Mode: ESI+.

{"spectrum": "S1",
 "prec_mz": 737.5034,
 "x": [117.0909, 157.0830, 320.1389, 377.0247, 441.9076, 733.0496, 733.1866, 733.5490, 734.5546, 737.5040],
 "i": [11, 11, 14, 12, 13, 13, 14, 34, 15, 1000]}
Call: Best ion formula, uncertain: C36H74NaO13+. Another ion of the same compound would help confirm this. Retention time: 5.4 min.

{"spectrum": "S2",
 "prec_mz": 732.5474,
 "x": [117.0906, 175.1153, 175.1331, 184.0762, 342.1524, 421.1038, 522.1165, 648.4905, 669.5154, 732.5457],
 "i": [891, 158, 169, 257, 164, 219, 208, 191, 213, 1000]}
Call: Best ion formula, uncertain: C36H78NO13+. A better scan would help confirm this. Retention time: 5.4 min.

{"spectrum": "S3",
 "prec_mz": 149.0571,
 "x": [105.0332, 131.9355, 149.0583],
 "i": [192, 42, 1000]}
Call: Best ion formula, uncertain: C7H10NaO2+. A better scan would help confirm this. Retention time: 5.4 min.

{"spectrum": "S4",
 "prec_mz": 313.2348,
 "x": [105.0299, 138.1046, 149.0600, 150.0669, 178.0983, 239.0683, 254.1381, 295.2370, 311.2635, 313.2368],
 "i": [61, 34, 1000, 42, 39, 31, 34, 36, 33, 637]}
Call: Best ion formula, uncertain: C18H33O4+. A better scan would help confirm this. Retention time: 5.5 min.
Assigned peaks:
149.0600 = C9H9O2+
313.2368 = C18H33O4+ precursor

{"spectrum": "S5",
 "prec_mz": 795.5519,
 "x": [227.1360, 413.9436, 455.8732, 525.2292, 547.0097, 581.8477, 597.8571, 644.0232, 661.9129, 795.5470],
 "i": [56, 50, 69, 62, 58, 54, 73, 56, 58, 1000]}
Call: Best ion formula, uncertain: C39H80NaO14+. Another ion of the same compound would help confirm this. Retention time: 5.6 min.

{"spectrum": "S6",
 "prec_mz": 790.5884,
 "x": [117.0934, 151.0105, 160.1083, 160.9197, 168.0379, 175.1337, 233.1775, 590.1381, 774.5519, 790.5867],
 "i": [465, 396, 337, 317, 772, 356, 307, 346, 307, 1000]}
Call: Best ion formula, uncertain: C39H84NO14+. Another ion of the same compound would help confirm this. Some main peaks are unassigned, so the spectrum may be mixed. Retention time: 5.7 min.

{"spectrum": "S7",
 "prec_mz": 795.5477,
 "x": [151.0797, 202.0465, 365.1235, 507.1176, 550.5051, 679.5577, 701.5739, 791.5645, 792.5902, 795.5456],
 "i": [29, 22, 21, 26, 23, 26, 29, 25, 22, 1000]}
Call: Best ion formula, uncertain: C43H81NaO9P+. Another ion of the same compound would help confirm this. Retention time: 5.7 min.

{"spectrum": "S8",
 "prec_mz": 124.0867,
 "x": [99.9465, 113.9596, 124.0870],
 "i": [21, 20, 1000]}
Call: Best ion formula, uncertain: C6H10N3+. A better scan would help confirm this. Retention time: 5.8 min.

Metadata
Mass spectrometer: impact
Run type: blank
Method: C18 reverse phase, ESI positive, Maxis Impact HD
Data set: Malawi Legume Study
Accession: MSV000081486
